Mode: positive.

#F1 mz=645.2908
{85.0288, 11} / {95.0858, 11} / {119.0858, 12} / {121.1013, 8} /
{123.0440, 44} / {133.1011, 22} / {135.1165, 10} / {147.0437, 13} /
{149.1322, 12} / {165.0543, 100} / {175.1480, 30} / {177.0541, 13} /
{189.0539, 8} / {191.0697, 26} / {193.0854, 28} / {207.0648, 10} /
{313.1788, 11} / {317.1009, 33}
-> Fragments with one fitting formula: 149.1322 C11H17+, 135.1165 C10H15+, 133.1011 C10H13+, 123.0440 C7H7O2+, 121.1013 C9H13+, 119.0858 C9H11+, 95.0858 C7H11+, 85.0288 C4H5O2+. Eluted at 2.9 min.

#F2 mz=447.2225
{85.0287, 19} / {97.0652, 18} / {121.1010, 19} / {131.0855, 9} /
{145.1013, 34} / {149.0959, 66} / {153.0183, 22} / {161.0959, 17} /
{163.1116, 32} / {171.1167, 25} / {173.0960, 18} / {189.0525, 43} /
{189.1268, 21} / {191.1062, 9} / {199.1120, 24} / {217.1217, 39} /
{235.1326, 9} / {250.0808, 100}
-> Fragments with one fitting formula: 171.1167 C13H15+, 163.1116 C11H15O+, 161.0959 C11H13O+, 149.0959 C10H13O+, 145.1013 C11H13+, 131.0855 C10H11+, 121.1010 C9H13+, 97.0652 C6H9O+, 85.0287 C4H5O2+. Eluted at 2.0 min.

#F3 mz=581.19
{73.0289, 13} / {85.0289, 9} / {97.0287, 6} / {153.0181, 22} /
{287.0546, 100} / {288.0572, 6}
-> Fragments with one fitting formula: 97.0287 C5H5O2+, 85.0289 C4H5O2+, 73.0289 C3H5O2+. Eluted at 1.9 min.

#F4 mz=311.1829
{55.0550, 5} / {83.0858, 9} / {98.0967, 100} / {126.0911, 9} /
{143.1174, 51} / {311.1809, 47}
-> Fragments with one fitting formula: 126.0911 C7H12NO+, 98.0967 C6H12N+, 83.0858 C6H11+. Eluted at 3.3 min.

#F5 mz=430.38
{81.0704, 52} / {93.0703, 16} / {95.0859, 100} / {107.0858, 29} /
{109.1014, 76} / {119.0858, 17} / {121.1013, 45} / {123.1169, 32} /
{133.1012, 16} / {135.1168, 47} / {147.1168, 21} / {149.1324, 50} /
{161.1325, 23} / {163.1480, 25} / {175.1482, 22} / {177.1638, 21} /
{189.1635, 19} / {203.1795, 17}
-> Fragments with one fitting formula: 163.1480 C12H19+, 161.1325 C12H17+, 149.1324 C11H17+, 147.1168 C11H15+, 135.1168 C10H15+, 133.1012 C10H13+, 123.1169 C9H15+, 121.1013 C9H13+, 119.0858 C9H11+, 109.1014 C8H13+, 107.0858 C8H11+, 95.0859 C7H11+, 93.0703 C7H9+, 81.0704 C6H9+. Eluted at 4.1 min.

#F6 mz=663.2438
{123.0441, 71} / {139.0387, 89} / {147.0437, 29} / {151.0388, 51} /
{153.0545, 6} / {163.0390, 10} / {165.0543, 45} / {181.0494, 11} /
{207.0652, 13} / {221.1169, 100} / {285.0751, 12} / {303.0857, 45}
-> Fragments with one fitting formula: 153.0545 C8H9O3+, 139.0387 C7H7O3+, 123.0441 C7H7O2+. Eluted at 3.4 min.

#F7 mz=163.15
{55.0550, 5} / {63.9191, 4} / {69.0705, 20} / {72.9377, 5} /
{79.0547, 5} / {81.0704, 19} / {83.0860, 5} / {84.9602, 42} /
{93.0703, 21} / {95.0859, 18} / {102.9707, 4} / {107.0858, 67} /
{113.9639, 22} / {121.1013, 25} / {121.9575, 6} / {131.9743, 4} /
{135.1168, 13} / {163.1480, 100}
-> Fragments with one fitting formula: 135.1168 C10H15+, 121.1013 C9H13+, 107.0858 C8H11+, 95.0859 C7H11+, 93.0703 C7H9+, 83.0860 C6H11+, 81.0704 C6H9+, 79.0547 C6H7+, 69.0705 C5H9+. Eluted at 5.3 min.

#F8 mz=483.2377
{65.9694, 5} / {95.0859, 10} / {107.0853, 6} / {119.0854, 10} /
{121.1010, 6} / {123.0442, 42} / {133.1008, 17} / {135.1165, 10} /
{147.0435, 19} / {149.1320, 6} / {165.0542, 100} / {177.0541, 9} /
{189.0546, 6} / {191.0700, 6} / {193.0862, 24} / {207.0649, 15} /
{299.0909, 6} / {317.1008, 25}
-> Fragments with one fitting formula: 135.1165 C10H15+, 123.0442 C7H7O2+, 121.1010 C9H13+, 119.0854 C9H11+, 107.0853 C8H11+, 95.0859 C7H11+. Eluted at 3.5 min.

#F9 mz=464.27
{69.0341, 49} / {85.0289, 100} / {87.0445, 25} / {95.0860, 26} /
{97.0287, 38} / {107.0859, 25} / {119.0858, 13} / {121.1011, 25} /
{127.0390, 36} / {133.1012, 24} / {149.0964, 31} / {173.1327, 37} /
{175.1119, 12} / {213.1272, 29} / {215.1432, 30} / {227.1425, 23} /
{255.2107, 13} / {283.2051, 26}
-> Fragments with one fitting formula: 173.1327 C13H17+, 149.0964 C10H13O+, 133.1012 C10H13+, 127.0390 C6H7O3+, 121.1011 C9H13+, 119.0858 C9H11+, 107.0859 C8H11+, 97.0287 C5H5O2+, 95.0860 C7H11+, 87.0445 C4H7O2+, 85.0289 C4H5O2+, 69.0341 C4H5O+. Eluted at 3.7 min.

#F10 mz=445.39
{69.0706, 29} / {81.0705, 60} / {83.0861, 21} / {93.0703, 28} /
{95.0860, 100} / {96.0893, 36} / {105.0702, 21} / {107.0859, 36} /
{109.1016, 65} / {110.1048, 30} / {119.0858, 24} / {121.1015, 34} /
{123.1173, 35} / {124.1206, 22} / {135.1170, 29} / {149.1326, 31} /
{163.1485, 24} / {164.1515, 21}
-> Fragments with one fitting formula: 163.1485 C12H19+, 149.1326 C11H17+, 135.1170 C10H15+, 123.1173 C9H15+, 121.1015 C9H13+, 119.0858 C9H11+, 109.1016 C8H13+, 107.0859 C8H11+, 105.0702 C8H9+, 95.0860 C7H11+, 93.0703 C7H9+, 83.0861 C6H11+, 81.0705 C6H9+. Eluted at 5.3 min.

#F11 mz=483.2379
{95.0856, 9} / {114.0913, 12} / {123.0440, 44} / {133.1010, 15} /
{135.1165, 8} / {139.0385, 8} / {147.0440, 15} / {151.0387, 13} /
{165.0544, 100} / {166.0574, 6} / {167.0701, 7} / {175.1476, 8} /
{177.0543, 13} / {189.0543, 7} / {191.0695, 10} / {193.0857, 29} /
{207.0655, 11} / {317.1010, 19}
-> Fragments with one fitting formula: 151.0387 C8H7O3+, 135.1165 C10H15+, 133.1010 C10H13+, 123.0440 C7H7O2+, 114.0913 C6H12NO+, 95.0856 C7H11+. Eluted at 2.9 min.

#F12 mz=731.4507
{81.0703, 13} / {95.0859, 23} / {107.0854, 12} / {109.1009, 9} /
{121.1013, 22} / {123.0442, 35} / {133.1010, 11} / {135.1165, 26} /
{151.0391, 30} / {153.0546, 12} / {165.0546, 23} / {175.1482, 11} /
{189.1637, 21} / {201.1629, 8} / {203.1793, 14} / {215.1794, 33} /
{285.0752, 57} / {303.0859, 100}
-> Fragments with one fitting formula: 153.0546 C8H9O3+, 135.1165 C10H15+, 133.1010 C10H13+, 123.0442 C7H7O2+, 121.1013 C9H13+, 109.1009 C8H13+, 107.0854 C8H11+, 95.0859 C7H11+, 81.0703 C6H9+. Eluted at 4.7 min.

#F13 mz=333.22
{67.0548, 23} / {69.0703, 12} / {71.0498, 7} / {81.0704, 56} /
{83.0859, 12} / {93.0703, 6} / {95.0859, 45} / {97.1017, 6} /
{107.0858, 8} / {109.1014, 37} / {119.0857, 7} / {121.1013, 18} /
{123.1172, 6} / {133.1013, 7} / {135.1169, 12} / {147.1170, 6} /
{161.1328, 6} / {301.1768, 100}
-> Fragments with one fitting formula: 161.1328 C12H17+, 147.1170 C11H15+, 135.1169 C10H15+, 133.1013 C10H13+, 123.1172 C9H15+, 121.1013 C9H13+, 119.0857 C9H11+, 109.1014 C8H13+, 107.0858 C8H11+, 97.1017 C7H13+, 95.0859 C7H11+, 93.0703 C7H9+, 83.0859 C6H11+, 81.0704 C6H9+, 71.0498 C4H7O+, 69.0703 C5H9+, 67.0548 C5H7+. Eluted at 4.5 min.

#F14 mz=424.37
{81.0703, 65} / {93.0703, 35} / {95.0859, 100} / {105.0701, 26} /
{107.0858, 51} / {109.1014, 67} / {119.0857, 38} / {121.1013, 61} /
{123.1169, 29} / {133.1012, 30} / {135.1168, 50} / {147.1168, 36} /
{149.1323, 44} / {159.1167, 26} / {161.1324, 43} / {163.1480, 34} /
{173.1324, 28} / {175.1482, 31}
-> Fragments with one fitting formula: 173.1324 C13H17+, 163.1480 C12H19+, 161.1324 C12H17+, 159.1167 C12H15+, 149.1323 C11H17+, 147.1168 C11H15+, 135.1168 C10H15+, 133.1012 C10H13+, 123.1169 C9H15+, 121.1013 C9H13+, 119.0857 C9H11+, 109.1014 C8H13+, 107.0858 C8H11+, 105.0701 C8H9+, 95.0859 C7H11+, 93.0703 C7H9+, 81.0703 C6H9+. Eluted at 4.1 min.

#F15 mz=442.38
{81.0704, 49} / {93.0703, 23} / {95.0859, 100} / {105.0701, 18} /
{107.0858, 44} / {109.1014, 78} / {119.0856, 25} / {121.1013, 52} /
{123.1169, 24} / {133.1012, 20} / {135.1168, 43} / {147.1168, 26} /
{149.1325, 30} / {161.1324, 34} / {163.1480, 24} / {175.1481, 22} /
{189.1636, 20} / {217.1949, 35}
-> Fragments with one fitting formula: 163.1480 C12H19+, 161.1324 C12H17+, 149.1325 C11H17+, 147.1168 C11H15+, 135.1168 C10H15+, 133.1012 C10H13+, 123.1169 C9H15+, 121.1013 C9H13+, 119.0856 C9H11+, 109.1014 C8H13+, 107.0858 C8H11+, 105.0701 C8H9+, 95.0859 C7H11+, 93.0703 C7H9+, 81.0704 C6H9+. Eluted at 4.1 min.

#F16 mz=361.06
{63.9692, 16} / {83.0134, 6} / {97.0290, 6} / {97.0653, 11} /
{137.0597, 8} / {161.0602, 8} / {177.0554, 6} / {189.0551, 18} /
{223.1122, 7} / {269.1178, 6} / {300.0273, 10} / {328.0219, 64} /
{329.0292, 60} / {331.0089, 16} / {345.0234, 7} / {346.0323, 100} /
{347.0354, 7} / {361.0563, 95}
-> Fragments with one fitting formula: 97.0653 C6H9O+, 97.0290 C5H5O2+, 83.0134 C4H3O2+. Eluted at 2.7 min.

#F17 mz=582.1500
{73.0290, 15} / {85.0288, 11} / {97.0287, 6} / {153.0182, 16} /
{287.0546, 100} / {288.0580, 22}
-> Fragments with one fitting formula: 97.0287 C5H5O2+, 85.0288 C4H5O2+, 73.0290 C3H5O2+. Eluted at 1.9 min.

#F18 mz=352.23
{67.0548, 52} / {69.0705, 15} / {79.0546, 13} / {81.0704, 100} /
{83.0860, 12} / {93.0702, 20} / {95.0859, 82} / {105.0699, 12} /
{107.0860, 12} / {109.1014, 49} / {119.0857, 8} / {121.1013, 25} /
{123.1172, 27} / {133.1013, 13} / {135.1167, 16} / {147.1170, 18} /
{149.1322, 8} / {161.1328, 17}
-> Fragments with one fitting formula: 161.1328 C12H17+, 149.1322 C11H17+, 147.1170 C11H15+, 135.1167 C10H15+, 133.1013 C10H13+, 123.1172 C9H15+, 121.1013 C9H13+, 119.0857 C9H11+, 109.1014 C8H13+, 107.0860 C8H11+, 105.0699 C8H9+, 95.0859 C7H11+, 93.0702 C7H9+, 83.0860 C6H11+, 81.0704 C6H9+, 79.0546 C6H7+, 69.0705 C5H9+, 67.0548 C5H7+. Eluted at 4.5 min.

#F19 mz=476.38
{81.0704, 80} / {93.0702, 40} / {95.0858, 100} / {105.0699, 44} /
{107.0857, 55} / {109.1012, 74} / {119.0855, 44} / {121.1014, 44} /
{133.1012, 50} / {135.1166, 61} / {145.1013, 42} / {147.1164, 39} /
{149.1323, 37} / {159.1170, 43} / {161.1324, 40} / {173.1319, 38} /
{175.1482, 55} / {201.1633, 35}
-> Best ion formula, uncertain: C30H51O4+. The selected precursor is its M+1 isotope peak. Eluted at 4.4 min.

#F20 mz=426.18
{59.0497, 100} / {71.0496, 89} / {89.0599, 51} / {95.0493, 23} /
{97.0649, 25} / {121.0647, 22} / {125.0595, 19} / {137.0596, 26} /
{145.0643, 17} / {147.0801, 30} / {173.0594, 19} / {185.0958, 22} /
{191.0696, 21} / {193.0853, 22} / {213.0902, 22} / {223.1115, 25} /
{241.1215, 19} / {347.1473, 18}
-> Fragments with one fitting formula: 125.0595 C7H9O2+, 121.0647 C8H9O+, 97.0649 C6H9O+, 95.0493 C6H7O+, 89.0599 C4H9O2+, 71.0496 C4H7O+, 59.0497 C3H7O+. Eluted at 2.8 min.

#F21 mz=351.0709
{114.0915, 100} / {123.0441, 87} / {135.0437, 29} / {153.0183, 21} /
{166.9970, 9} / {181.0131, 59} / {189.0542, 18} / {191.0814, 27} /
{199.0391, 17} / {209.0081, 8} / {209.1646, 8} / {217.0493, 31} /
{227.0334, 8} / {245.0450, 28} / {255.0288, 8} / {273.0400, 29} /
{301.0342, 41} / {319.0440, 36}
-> Fragments with one fitting formula: 123.0441 C7H7O2+, 114.0915 C6H12NO+. Eluted at 2.2 min.

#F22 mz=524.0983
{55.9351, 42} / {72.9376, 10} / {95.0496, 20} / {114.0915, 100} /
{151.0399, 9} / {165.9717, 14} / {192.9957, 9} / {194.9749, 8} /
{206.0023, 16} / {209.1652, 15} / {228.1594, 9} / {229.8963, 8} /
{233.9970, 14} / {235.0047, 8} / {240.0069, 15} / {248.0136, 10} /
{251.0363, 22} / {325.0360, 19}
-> Fragments with one fitting formula: 114.0915 C6H12NO+, 95.0496 C6H7O+. Eluted at 2.6 min.

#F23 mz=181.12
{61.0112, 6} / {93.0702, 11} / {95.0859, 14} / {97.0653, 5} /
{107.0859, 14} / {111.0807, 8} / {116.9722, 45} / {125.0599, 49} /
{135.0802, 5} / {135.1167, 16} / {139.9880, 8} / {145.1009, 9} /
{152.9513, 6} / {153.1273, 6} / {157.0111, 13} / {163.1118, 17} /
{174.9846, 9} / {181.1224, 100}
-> Fragments with one fitting formula: 135.0802 C9H11O+, 111.0807 C7H11O+, 107.0859 C8H11+. Eluted at 5.1 min.

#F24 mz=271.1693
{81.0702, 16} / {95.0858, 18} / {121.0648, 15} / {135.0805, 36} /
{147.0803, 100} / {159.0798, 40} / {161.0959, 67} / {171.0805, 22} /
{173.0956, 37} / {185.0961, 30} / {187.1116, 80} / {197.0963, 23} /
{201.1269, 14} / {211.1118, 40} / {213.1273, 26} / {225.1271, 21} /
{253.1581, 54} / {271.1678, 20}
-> Fragments with one fitting formula: 161.0959 C11H13O+, 147.0803 C10H11O+, 135.0805 C9H11O+, 121.0648 C8H9O+, 95.0858 C7H11+, 81.0702 C6H9+. Eluted at 2.9 min.

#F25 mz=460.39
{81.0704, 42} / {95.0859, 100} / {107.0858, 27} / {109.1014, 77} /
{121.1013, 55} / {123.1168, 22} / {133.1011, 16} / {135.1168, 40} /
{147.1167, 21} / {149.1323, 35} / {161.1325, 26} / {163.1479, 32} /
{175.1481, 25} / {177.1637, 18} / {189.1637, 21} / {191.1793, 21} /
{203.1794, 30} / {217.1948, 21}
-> Fragments with one fitting formula: 163.1479 C12H19+, 161.1325 C12H17+, 149.1323 C11H17+, 147.1167 C11H15+, 135.1168 C10H15+, 133.1011 C10H13+, 123.1168 C9H15+, 121.1013 C9H13+, 109.1014 C8H13+, 107.0858 C8H11+, 95.0859 C7H11+, 81.0704 C6H9+. Eluted at 4.0 min.

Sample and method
Organism: Euphorbiaceae
MS platform: Q-Exactive Plus
Preparation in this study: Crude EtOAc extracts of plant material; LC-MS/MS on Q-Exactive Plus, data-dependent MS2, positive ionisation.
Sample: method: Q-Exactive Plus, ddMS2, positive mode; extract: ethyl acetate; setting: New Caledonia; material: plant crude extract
Title: New Caledonian Euphorbiaceae part2
Repository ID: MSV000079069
